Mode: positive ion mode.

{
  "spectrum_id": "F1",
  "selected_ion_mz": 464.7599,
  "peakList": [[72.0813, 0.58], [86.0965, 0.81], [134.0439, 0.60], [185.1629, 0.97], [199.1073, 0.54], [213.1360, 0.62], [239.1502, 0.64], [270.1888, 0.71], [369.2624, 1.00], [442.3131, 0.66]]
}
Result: Small ions: 86.0965 C5H12N+, 72.0813 C4H10N+. Commonly read as 86.0965 (leucine or isoleucine immonium), though other structures fit. RT = 2.7 min

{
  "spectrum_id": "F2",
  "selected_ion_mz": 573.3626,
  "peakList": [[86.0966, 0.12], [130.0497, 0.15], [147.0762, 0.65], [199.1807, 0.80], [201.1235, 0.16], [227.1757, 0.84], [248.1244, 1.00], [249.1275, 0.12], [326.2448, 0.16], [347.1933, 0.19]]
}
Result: Tentatively CCC(C)C(NC(=O)C(N)CC(C)C)C(=O)NC(C(=O)NC(C(=O)NC(CCC(N)=O)C(=O)O)C(C)O)C(C)C or a related isomer (C26H48N6O8, [M+H]+). RT = 2.8 min.
Peaks: m/z 227.1757 C12H23N2O2+ | m/z 201.1235 C9H17N2O3+ | m/z 199.1807 C11H23N2O+ | m/z 147.0762 C5H11N2O3+ | m/z 130.0497 C5H8NO3+ | m/z 86.0966 C5H12N+
Chance of each structure for C26H48N6O8 [M+H]+: CCC(C)C(NC(=O)C(N)CC(C)C)C(=O)NC(C(=O)NC(C(=O)NC(CCC(N)=O)C(=O)O)C(C)O)C(C)C 0.25 | other 0.75

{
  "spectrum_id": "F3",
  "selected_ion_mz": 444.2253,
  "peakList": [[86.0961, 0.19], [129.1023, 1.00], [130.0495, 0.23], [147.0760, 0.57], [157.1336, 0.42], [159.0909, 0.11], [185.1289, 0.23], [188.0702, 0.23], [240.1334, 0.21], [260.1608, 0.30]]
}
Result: Small ions: 159.0909 C10H11N2+, 157.1336 C8H17N2O+, 130.0495 C5H8NO3+, 86.0961 C5H12N+. Commonly read as 86.0961 (leucine or isoleucine immonium), though other structures fit. RT = 2.7 min

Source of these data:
Species: Homo sapiens
Acquired on: maXis
Preparation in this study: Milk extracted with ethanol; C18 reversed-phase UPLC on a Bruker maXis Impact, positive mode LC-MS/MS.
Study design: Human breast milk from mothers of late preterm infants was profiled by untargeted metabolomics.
Sample metadata: clinical group: healthy; material: breast milk; extract: ethanol; method: C18 RP-UPLC, positive mode, Bruker maXis Impact
